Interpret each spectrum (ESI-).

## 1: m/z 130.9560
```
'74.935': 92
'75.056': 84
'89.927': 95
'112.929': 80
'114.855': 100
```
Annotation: Reads as inorganic or metal-containing ion. tR 7.0 min. CE 30.

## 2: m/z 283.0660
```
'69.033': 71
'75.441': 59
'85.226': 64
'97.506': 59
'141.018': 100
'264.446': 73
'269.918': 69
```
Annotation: Composition C9H15O10-; not identified further. Another ion of the same compound would help confirm this. Much of the strong signal is not assigned to this ion. tR 7.1 min. CE 30.

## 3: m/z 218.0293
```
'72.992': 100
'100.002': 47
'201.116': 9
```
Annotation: Tentative composition C7H8NO7-. tR 7.2 min. CE 30.
Peak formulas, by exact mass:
  m/z 72.992 C2HO3- loss of C5H7NO4
  m/z 100.002 C3H2NO3- loss of C4H6O4

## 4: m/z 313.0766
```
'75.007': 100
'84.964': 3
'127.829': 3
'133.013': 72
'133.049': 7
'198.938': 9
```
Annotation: Losses from the precursor: C6H12O6 to 133.013. Fragments with one fitting formula: 75.007 C2H3O3-. Tentative formulas, best first: C11H13N4O7-, score 0.43. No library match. tR 7.5 min. CE 30.

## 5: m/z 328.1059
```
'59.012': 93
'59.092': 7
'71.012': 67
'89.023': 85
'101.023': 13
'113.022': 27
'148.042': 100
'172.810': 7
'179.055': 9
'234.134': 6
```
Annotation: Losses from the precursor: C6H12O6 to 148.042. Fragments with one fitting formula: 89.023 C3H5O3-, 71.012 C3H3O2-, 59.012 C2H3O2-. Often a marker: 89.023 (lactate); isomers are possible. Formula: undetermined. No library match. tR 7.5 min. CE 30.

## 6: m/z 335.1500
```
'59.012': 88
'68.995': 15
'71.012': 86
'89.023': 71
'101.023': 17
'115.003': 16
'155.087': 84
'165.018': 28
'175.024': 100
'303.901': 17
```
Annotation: Losses from the precursor: C6H12O6 to 155.087. Fragments with one fitting formula: 115.003 C4H3O4-, 89.023 C3H5O3-, 71.012 C3H3O2-, 59.012 C2H3O2-. Often a marker: 89.023 (lactate); isomers are possible. Formula: undetermined. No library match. tR 7.6 min. CE 30.

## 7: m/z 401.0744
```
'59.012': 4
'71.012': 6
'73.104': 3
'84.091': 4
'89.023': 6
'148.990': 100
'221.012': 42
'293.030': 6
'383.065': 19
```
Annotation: Losses from the precursor: H2O to 383.065, C6H12O6 to 221.012. Fragments with one fitting formula: 71.012 C3H3O2-. Tentative formulas, best first: C16H18ClN2O8-, score 0.10. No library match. tR 7.6 min. CE 30.

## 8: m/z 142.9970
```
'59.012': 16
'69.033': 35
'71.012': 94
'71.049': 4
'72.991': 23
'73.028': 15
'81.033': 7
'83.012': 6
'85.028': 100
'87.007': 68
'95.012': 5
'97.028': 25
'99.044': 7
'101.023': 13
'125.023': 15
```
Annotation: Composition C5H3O5-; not identified further. The spectrum may be mixed. tR 7.6 min. CE 30.

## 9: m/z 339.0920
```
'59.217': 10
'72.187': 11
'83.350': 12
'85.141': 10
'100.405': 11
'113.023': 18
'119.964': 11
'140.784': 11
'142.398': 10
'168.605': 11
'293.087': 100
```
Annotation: Composition C12H19O11-; not identified further. Another ion of the same compound would help confirm this. tR 7.6 min. CE 30.
Peak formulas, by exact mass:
  m/z 113.023 C5H5O3-
  m/z 293.087 C11H17O9- loss of CH2O2

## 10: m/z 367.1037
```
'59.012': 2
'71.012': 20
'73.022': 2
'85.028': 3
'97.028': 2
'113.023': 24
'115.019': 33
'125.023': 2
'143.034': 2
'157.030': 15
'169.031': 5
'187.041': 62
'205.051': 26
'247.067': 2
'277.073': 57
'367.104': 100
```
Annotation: Losses from the precursor: C6H10O5 to 205.051, C6H12O6 to 187.041. Fragments with one fitting formula: 71.012 C3H3O2-. Tentative formulas, best first: C14H23O9S-, score 0.33; C16H20N2O6P-, score 0.25. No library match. tR 7.7 min. CE 30.

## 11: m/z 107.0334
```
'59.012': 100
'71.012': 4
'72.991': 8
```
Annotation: Ion C3H7O4-, likely [M-H]- of C3H8O4; structure open. tR 7.7 min. CE 30.
Peak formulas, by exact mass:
  m/z 59.012 C2H3O2- loss of CH4O2
  m/z 72.991 C2HO3- loss of CH6O
Ranked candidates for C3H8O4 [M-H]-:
  3-hydroperoxypropane-1,2-diol, OCC(O)COO: 0.23
  not listed: 0.77

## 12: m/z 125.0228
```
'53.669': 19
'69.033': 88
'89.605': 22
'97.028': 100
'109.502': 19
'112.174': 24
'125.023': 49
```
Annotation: Tentative composition C6H5O3-. May be an in-source fragment. tR 7.7 min. CE 30.
Peak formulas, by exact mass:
  m/z 69.033 C4H5O- loss of C2O2
  m/z 97.028 C5H5O2- loss of CO
  m/z 125.023 C6H5O3- precursor

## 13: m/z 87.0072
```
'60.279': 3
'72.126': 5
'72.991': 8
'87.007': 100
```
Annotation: Composition C3H3O3-; not identified further. May be an in-source fragment. tR 7.7 min. CE 30.
Peak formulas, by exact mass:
  m/z 72.991 C2HO3- loss of CH2
  m/z 87.007 C3H3O3- precursor

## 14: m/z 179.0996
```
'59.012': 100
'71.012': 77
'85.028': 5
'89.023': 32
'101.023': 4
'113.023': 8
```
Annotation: Formula: undetermined. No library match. The spectrum may be mixed. tR 7.7 min. CE 30.

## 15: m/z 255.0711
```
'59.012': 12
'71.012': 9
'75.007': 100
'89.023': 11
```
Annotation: Tentative composition C8H15O9-. tR 7.7 min. CE 30.
Peak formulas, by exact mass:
  m/z 59.012 C2H3O2- loss of C6H12O7
  m/z 71.012 C3H3O2- loss of C5H12O7
  m/z 75.007 C2H3O3- loss of C6H12O6
  m/z 89.023 C3H5O3- loss of C5H10O6
Ranked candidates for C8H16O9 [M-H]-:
  O=C(CO)OC(O)C(O)C(O)C(O)C(O)CO: 0.19
  2,3,4,5,6,7,8-heptahydroxyoctanoic acid, O=C(O)C(O)C(O)C(O)C(O)C(O)C(O)CO: 0.08
  2-[(2R,3S,4R,5R)-1,2,3,4,5,6-hexahydroxyhexoxy]acetic acid, O=C(O)COC(O)C(O)C(O)C(O)C(O)CO: 0.07
  not listed: 0.66

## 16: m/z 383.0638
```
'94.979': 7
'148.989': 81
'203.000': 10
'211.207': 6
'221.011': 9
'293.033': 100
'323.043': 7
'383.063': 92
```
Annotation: Losses from the precursor: C6H12O6 to 203.000. Tentative formulas, best first: C13H19O11S-, score 0.55; C15H16N2O8P-, score 0.33. Under C13H19O11S-: fragments: 323.043 C11H15O9S-, 293.033 C10H13O8S-, 148.989 C4H5O4S-, 94.979 CH3O3S-. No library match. tR 7.7 min. CE 30.

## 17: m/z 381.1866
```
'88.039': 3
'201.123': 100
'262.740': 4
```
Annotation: Losses from the precursor: C6H12O6 to 201.123. Tentative formulas, best first: C15H29N2O9-, score 0.18. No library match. tR 7.8 min. CE 30.

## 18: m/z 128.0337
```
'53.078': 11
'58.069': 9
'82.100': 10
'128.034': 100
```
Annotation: Tentative composition C5H6NO3-. tR 7.8 min. CE 30.

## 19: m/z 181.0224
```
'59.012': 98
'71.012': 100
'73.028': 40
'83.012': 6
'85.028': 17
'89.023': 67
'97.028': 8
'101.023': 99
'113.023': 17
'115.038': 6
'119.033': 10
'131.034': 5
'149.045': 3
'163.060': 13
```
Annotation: Fragments with one fitting formula: 89.023 C3H5O3-, 73.028 C3H5O2-, 71.012 C3H3O2-, 59.012 C2H3O2-. Often a marker: 89.023 (lactate); isomers are possible. Tentative formulas, best first: C7H5N2O4-, score 0.38. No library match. The spectrum may be mixed. tR 7.9 min. CE 30.

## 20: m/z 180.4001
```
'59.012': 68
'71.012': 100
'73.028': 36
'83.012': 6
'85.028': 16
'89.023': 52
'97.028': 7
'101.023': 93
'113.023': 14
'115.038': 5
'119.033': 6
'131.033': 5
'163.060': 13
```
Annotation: Formula: undetermined. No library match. The spectrum may be mixed. tR 7.9 min. CE 30.

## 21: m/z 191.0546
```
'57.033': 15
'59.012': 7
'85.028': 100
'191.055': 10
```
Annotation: [M-H]- of C7H12O6, probably Quinic acid, O=C(O)C1(O)CC(O)C(O)C(O)C1. The spectrum may be mixed. tR 8.0 min. CE 30.
Peak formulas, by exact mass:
  m/z 57.033 C3H5O- loss of C4H6O5
  m/z 59.012 C2H3O2- acetate or sugar cross-ring ion
  m/z 85.028 C4H5O2- loss of C3H6O4
  m/z 191.055 C7H11O6- precursor
Ranked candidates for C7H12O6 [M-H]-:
  Quinic acid, O=C(O)C1(O)CC(O)C(O)C(O)C1: 0.79
  not listed: 0.21

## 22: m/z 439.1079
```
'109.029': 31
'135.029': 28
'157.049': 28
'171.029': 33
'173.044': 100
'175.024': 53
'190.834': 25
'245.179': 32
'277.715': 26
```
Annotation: Ion C16H23O14-, likely [2M-H]- of C8H12O7; structure open. Another ion of the same compound would help confirm this. tR 8.0 min. CE 30.
Peak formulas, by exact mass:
  m/z 109.029 C6H5O2-
  m/z 135.029 C4H7O5-
  m/z 157.049 C7H9O4-
  m/z 171.029 C7H7O5-
  m/z 173.044 C7H9O5-
  m/z 175.024 C6H7O6-

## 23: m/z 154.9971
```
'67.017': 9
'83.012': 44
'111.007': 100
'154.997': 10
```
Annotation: Ion C6H3O5-, likely [M-H]- of C6H4O5; structure open. A better scan would help confirm this. tR 8.1 min. CE 30.
Peak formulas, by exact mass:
  m/z 67.017 C4H3O- loss of C2O4
  m/z 83.012 C4H3O2- loss of C2O3
  m/z 111.007 C5H3O3- loss of CO2
  m/z 154.997 C6H3O5- precursor
Ranked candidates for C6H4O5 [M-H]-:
  2,5-Furandicarboxylic acid, O=C(O)c1ccc(C(=O)O)o1: 0.32
  2-hydroxy-6-oxopyran-4-carboxylic acid, O=C(O)c1cc(O)oc(=O)c1: 0.19
  2,6-dioxo-3H-pyran-3-carboxylic acid, O=C1C=CC(C(=O)O)C(=O)O1: 0.07
  2-(2,5-dioxofuran-3-yl)acetic acid, O=C(O)CC1=CC(=O)OC1=O: 0.06
  not listed: 0.36

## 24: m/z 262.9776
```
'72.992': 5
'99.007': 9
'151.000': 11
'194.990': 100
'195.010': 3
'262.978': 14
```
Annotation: Fragments with one fitting formula: 72.992 C2HO3-. Tentative formulas, best first: C7H7N2O5S2-, score 0.22. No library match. tR 8.1 min. CE 30.

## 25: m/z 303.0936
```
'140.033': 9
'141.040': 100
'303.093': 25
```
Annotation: Tentatively Vicine, Nc1nc(N)c(OC2OC(CO)C(O)C(O)C2O)c(=O)[nH]1 or a related isomer (C10H16N4O7, [M-H]-). Class: Organooxygen compounds. tR 8.1 min. CE 30.
Peak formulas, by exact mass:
  m/z 140.033 C6H6NO3- loss of C4H9N3O4
  m/z 141.040 C4H5N4O2- loss of C6H10O5
  m/z 303.093 C10H15N4O7- precursor
Ranked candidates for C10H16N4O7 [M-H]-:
  Vicine, Nc1nc(N)c(OC2OC(CO)C(O)C(O)C2O)c(=O)[nH]1: 0.63
  not listed: 0.37

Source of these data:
Organism: Homo sapiens
Instrument: Thermo Q Exactive Plus Orbitrap
Sample: material: jejunum lumen supernatant; method: HILIC, negative mode; time: time point 5; factor: Time point 5
Study: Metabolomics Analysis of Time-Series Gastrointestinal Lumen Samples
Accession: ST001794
